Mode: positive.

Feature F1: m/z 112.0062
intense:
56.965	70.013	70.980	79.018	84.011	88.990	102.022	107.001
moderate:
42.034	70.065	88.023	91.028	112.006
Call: Neutral losses: CO to 84.011. No confident formula. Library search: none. Collision energy 53.
